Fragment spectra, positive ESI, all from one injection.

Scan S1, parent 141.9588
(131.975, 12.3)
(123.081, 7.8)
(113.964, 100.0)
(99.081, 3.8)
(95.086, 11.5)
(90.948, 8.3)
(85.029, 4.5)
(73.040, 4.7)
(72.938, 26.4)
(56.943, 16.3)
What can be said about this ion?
Reads as iron adduct ion (FeC3H4NO2+). Estimated probability 0.97. It comes off at 4.4 min.

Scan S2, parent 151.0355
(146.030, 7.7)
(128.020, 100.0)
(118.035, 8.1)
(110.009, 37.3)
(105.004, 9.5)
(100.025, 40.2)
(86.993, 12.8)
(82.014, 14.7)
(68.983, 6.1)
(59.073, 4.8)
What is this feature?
Reads as magnesium adduct ion (MgC5H7N2O2+). Estimated probability 0.79. It comes off at 4.8 min.

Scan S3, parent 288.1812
(227.127, 17.3)
(169.086, 100.0) [C9H13O3+]
(167.107, 20.9) [C10H15O2+]
(139.112, 14.9) [C9H15O+]
(127.076, 37.0) [C7H11O2+]
(123.081, 18.8)
(111.045, 12.5) [C6H7O2+]
(109.065, 15.2) [C7H9O+]
(101.060, 30.6) [C5H9O2+]
(97.065, 16.5) [C6H9O+]
What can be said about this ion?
Likely formula C14H22O5 ([M+NH4]+, ion C14H26NO5+). Estimated probability 0.77. It comes off at 4.4 min.

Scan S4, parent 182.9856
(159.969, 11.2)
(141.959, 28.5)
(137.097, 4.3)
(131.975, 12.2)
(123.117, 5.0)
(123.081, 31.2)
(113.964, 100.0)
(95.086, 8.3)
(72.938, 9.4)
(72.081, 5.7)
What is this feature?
Reads as inorganic or metal-containing ion. Estimated probability 0.80. It comes off at 5.1 min.

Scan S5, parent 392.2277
(348.172, 15.4)
(347.168, 100.0)
(330.165, 17.3)
(149.024, 84.8) [C8H5O3+]
(123.081, 20.3)
(113.060, 25.1) [C6H9O2+]
(109.065, 13.4) [C7H9O+]
(101.060, 13.9) [C5H9O2+]
(99.044, 17.1) [C5H7O2+]
(97.065, 43.1) [C6H9O+]
Best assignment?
Likely formula C18H30O8 ([M+NH4]+, ion C18H34NO8+). A better scan would help confirm this. Estimated probability 0.85. It comes off at 4.5 min.

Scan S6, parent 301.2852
(301.285, 13.9) [C17H37N2O2+ precursor]
(228.196, 50.2) [C13H26NO2+ (loss of C4H11N)]
(174.150, 16.4) [C9H20NO2+]
(157.087, 13.7)
(128.144, 100.0) [C8H18N+]
(123.081, 18.2)
(101.060, 13.7) [C5H9O2+]
(99.044, 35.4) [C5H7O2+]
(97.065, 21.9) [C6H9O+]
(86.097, 98.7) [C5H12N+]
What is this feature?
Likely formula C17H36N2O2 ([M+H]+, ion C17H37N2O2+). Estimated probability 0.82. It comes off at 4.4 min.

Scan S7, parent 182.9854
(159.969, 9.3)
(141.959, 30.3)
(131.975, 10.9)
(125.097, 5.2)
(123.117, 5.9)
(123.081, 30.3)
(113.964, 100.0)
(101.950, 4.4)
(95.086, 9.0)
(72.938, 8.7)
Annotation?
Reads as iron adduct ion (FeC5H7N2O2+). Estimated probability 0.75. It comes off at 4.3 min.

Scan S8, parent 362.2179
(157.087, 15.6) [C8H13O3+]
(123.081, 21.1)
(115.076, 18.0) [C6H11O2+]
(113.060, 27.8) [C6H9O2+]
(111.081, 13.5) [C7H11O+]
(107.967, 65.0)
(99.044, 100.0) [C5H7O2+]
(97.065, 60.0) [C6H9O+]
(71.050, 14.8) [C4H7O+]
(57.034, 13.6) [C3H5O+]
Which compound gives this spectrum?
Tentative composition C17H32NO7+. Estimated probability 0.67. It comes off at 5.1 min.

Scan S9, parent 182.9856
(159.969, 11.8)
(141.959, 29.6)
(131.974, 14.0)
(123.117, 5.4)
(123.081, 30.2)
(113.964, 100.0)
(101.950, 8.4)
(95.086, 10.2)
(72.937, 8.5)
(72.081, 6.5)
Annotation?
Reads as iron adduct ion (FeC5H7N2O2+). Estimated probability 0.75. It comes off at 4.6 min.

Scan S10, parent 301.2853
(172.134, 2.5)
(157.141, 2.6)
(156.139, 63.0) [C9H18NO+]
(130.159, 2.7)
(129.147, 2.9)
(128.144, 100.0) [C8H18N+]
(100.076, 11.8) [C5H10NO+]
(73.065, 8.0) [C4H9O+]
(72.081, 4.0) [C4H10N+]
(57.070, 84.0) [C4H9+]
Identity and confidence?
Likely formula C17H36N2O2 ([M+H]+, ion C17H37N2O2+). Estimated probability 0.87. It comes off at 5.5 min.

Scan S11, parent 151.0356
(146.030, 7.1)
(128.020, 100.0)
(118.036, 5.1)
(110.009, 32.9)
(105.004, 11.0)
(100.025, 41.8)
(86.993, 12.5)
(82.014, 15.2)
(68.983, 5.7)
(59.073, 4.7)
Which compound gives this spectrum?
Reads as magnesium adduct ion (MgC5H7N2O2+). Estimated probability 0.79. It comes off at 5.2 min.

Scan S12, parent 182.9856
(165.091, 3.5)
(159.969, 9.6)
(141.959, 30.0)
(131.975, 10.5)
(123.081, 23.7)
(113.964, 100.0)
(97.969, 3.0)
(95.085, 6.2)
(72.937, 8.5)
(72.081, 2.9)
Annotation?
Reads as inorganic or metal-containing ion. Estimated probability 0.80. It comes off at 5.7 min.

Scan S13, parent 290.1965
(227.128, 15.9) [C12H19O4+ (loss of C2H9NO)]
(169.086, 100.0)
(167.107, 22.9)
(139.113, 13.8) [C9H15O+]
(127.076, 28.1) [C7H11O2+]
(123.081, 21.2)
(109.065, 19.0) [C7H9O+]
(101.060, 28.2) [C5H9O2+]
(99.044, 14.2) [C5H7O2+]
(97.065, 18.6) [C6H9O+]
Annotation?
Likely formula C14H24O5 ([M+NH4]+, ion C14H28NO5+). Estimated probability 0.90. It comes off at 4.8 min.

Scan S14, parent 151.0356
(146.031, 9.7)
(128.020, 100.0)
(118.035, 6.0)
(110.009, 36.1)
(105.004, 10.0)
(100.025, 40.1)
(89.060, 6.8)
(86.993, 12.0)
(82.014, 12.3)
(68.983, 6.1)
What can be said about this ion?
Reads as magnesium adduct ion (MgC5H7N2O2+). Estimated probability 0.79. It comes off at 5.6 min.

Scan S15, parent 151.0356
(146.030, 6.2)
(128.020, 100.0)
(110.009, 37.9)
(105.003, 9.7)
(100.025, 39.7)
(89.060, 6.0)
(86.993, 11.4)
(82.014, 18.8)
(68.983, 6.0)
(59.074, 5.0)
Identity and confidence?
Reads as magnesium adduct ion (MgC5H7N2O2+). Estimated probability 0.79. It comes off at 5.0 min.

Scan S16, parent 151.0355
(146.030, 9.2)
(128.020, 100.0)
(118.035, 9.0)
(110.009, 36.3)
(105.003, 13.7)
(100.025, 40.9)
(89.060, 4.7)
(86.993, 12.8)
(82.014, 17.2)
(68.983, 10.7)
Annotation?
Reads as magnesium adduct ion (MgC5H7N2O2+). Estimated probability 0.79. It comes off at 4.5 min.

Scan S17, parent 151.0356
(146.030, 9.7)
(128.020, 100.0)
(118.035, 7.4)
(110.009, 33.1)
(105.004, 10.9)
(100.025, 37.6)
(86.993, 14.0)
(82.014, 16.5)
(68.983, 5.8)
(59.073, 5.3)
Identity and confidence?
Reads as magnesium adduct ion (MgC5H7N2O2+). Estimated probability 0.79. It comes off at 5.2 min.

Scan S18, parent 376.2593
(376.260, 100.0) [C21H34N3O3+ precursor]
(358.250, 2.5) [C21H32N3O2+ (loss of H2O)]
(303.189, 5.1)
(302.187, 17.5) [C17H24N3O2+ (loss of C4H10O)]
(294.190, 3.5)
(293.185, 11.4)
(292.202, 4.2) [C16H26N3O2+ (*Nc1cc(NC(=O)C(C)(C)C)cc(NC(=O)C(C)(C)C)c1)]
(275.175, 2.0) [C16H23N2O2+ (*c1cc(NC(=O)C(C)(C)C)cc(NC(=O)C(C)(C)C)c1)]
(209.129, 4.9) [C11H17N2O2+]
(57.070, 6.6) [C4H9+ (*C(C)(C)C)]
Annotation?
Likely CC(C)(C)C(=O)Nc1cc(NC(=O)C(C)(C)C)cc(NC(=O)C(C)(C)C)c1 (C21H33N3O3, [M+H]+). Class: Benzene and substituted derivatives. Estimated probability 0.76. It comes off at 4.9 min.
Structure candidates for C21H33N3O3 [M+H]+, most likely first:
  CC(C)(C)C(=O)Nc1cc(NC(=O)C(C)(C)C)cc(NC(=O)C(C)(C)C)c1: 0.76
  something else: 0.24

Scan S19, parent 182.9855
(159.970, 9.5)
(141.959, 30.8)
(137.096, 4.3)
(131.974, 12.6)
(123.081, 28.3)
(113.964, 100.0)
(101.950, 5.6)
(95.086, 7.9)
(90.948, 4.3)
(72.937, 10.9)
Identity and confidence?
Reads as inorganic or metal-containing ion. Estimated probability 0.80. It comes off at 5.1 min.

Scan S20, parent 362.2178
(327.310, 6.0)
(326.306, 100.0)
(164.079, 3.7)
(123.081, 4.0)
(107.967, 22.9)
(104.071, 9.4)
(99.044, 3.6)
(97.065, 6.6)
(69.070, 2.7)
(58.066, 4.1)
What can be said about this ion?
Tentative composition C17H32NO7+. The call may need more than this one scan. Some main peaks are unassigned, so the spectrum may be mixed. It comes off at 5.6 min.

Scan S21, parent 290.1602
(227.127, 26.4) [C12H19O4+ (loss of CH5NO2)]
(169.086, 100.0) [C9H13O3+]
(167.107, 19.6) [C10H15O2+]
(127.076, 38.3) [C7H11O2+]
(123.081, 21.0)
(111.044, 23.8) [C6H7O2+]
(109.065, 21.1) [C7H9O+]
(101.060, 36.4) [C5H9O2+]
(97.065, 21.4) [C6H9O+]
(95.086, 18.1) [C7H11+]
Annotation?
Likely formula C13H20O6 ([M+NH4]+, ion C13H24NO6+). Estimated probability 0.90. It comes off at 5.4 min.
Structure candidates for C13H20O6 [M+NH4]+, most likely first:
  6,8-dioxotridecanedioic acid, O=C(O)CCCCC(=O)CC(=O)CCCCC(=O)O: 0.05
  CCC1CC(=O)OC(C)CC(=O)OC(C)CC(=O)O1: 0.03
  CC(C)(CC(=O)CC(=O)CC(C)(C)C(=O)O)C(=O)O (in silico): 0.03
  something else: 0.89

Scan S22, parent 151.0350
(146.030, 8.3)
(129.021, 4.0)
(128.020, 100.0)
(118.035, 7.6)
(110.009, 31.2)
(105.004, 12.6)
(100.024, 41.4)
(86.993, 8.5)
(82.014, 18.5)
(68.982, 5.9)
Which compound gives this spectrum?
Reads as magnesium adduct ion (MgC5H7N2O2+). Estimated probability 0.79. It comes off at 4.9 min.

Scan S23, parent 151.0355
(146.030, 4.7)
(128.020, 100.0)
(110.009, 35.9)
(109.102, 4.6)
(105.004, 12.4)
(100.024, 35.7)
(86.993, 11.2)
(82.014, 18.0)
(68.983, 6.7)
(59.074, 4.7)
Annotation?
Reads as magnesium adduct ion (MgC5H7N2O2+). Estimated probability 0.79. It comes off at 4.3 min.

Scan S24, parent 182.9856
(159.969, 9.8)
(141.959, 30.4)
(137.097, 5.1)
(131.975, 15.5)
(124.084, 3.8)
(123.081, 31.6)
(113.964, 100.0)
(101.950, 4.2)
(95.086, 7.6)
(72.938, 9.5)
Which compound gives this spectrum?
Reads as inorganic or metal-containing ion. Estimated probability 0.80. It comes off at 5.6 min.

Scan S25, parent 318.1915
(300.290, 10.6)
(256.264, 100.0)
(123.081, 16.6)
(115.075, 14.6) [C6H11O2+]
(113.060, 17.1) [C6H9O2+]
(111.081, 9.3) [C7H11O+]
(101.060, 14.5) [C5H9O2+]
(99.044, 25.7) [C5H7O2+]
(97.065, 39.6) [C6H9O+]
(95.086, 10.3) [C7H11+]
Which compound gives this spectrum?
Likely formula C15H24O6 ([M+NH4]+, ion C15H28NO6+). A better scan would help confirm this. Estimated probability 0.78. It comes off at 4.5 min.

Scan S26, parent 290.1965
(227.128, 20.2) [C12H19O4+ (loss of C2H9NO)]
(169.086, 100.0)
(167.107, 24.5)
(139.112, 17.4) [C9H15O+]
(127.076, 39.8) [C7H11O2+]
(123.080, 21.1)
(121.102, 17.0) [C9H13+]
(109.065, 16.8) [C7H9O+]
(101.060, 33.5) [C5H9O2+]
(97.065, 22.7) [C6H9O+]
Annotation?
Likely formula C14H24O5 ([M+NH4]+, ion C14H28NO5+). Estimated probability 0.90. It comes off at 4.6 min.

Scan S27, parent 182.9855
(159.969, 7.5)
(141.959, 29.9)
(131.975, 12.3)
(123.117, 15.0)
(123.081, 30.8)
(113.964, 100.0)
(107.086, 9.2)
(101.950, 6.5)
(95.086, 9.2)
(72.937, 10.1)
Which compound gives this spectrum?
Reads as iron adduct ion (FeC5H7N2O2+). Estimated probability 0.75. It comes off at 4.4 min.

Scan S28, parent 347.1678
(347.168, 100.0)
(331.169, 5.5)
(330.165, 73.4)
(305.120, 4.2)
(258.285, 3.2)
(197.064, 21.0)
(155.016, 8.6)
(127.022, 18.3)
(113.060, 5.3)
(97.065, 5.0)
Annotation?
Fragments with one fitting formula: 113.060 C6H9O2+, 97.065 C6H9O+. Ranked ion formulas (unconfirmed): C20H27O3S+, score 0.44. It comes off at 4.5 min.

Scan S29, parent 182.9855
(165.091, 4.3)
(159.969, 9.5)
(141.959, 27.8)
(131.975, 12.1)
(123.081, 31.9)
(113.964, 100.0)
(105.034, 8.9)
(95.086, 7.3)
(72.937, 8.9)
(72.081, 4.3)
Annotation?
Reads as inorganic or metal-containing ion. Estimated probability 0.80. It comes off at 5.0 min.

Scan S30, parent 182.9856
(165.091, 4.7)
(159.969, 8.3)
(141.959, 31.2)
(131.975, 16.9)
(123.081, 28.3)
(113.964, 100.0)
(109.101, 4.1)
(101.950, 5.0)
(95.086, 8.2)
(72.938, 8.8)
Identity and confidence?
Reads as inorganic or metal-containing ion. Estimated probability 0.80. It comes off at 5.2 min.

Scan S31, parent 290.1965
(169.086, 100.0)
(167.107, 21.9)
(139.112, 32.4) [C9H15O+]
(127.076, 36.3) [C7H11O2+]
(123.081, 21.7)
(121.101, 75.0) [C9H13+]
(109.065, 27.3) [C7H9O+]
(101.060, 43.1) [C5H9O2+]
(99.080, 22.4) [C6H11O+]
(97.065, 28.8) [C6H9O+]
What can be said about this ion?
Likely formula C14H24O5 ([M+NH4]+, ion C14H28NO5+). Estimated probability 0.89. It comes off at 4.4 min.

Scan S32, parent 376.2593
(376.260, 100.0) [C21H34N3O3+ precursor]
(303.190, 2.6)
(302.218, 1.4)
(302.186, 15.0) [C17H24N3O2+ (loss of C4H10O)]
(294.188, 1.5)
(293.186, 10.9) [C16H25N2O3+ (loss of C5H9N)]
(292.202, 4.3) [C16H26N3O2+ (*Nc1cc(NC(=O)C(C)(C)C)cc(NC(=O)C(C)(C)C)c1)]
(275.175, 1.5)
(209.129, 4.1) [C11H17N2O2+]
(57.070, 3.1) [C4H9+ (*C(C)(C)C)]
Identity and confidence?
Likely CC(C)(C)C(=O)Nc1cc(NC(=O)C(C)(C)C)cc(NC(=O)C(C)(C)C)c1 (C21H33N3O3, [M+H]+). Class: Benzene and substituted derivatives. Estimated probability 0.76. It comes off at 4.9 min.
Structure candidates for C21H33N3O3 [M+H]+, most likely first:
  CC(C)(C)C(=O)Nc1cc(NC(=O)C(C)(C)C)cc(NC(=O)C(C)(C)C)c1: 0.76
  something else: 0.24

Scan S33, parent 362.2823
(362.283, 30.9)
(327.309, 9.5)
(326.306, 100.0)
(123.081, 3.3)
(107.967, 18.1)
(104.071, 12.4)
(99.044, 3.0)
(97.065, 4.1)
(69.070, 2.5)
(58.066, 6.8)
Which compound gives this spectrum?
Neutral losses: HCl to 326.306. Fragments with one fitting formula: 104.071 C4H10NO2+, 58.066 C3H8N+. It comes off at 5.6 min.

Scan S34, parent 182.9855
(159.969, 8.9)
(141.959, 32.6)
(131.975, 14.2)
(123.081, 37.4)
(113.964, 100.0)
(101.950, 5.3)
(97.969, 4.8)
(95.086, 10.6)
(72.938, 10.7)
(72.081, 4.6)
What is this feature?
Reads as iron adduct ion (FeC5H7N2O2+). Estimated probability 0.75. It comes off at 4.7 min.

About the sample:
Organism or sample type: Homo sapiens
Mass spectrometer: Q Exactive
Preparation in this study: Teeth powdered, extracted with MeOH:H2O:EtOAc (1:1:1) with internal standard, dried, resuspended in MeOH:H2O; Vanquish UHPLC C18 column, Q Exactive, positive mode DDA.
Material: tooth crown (enamel and dentin)
Method: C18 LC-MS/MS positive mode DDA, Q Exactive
Treatment: hydrogen peroxide bleaching
Title: phase 3 300 human teeth samples
Repository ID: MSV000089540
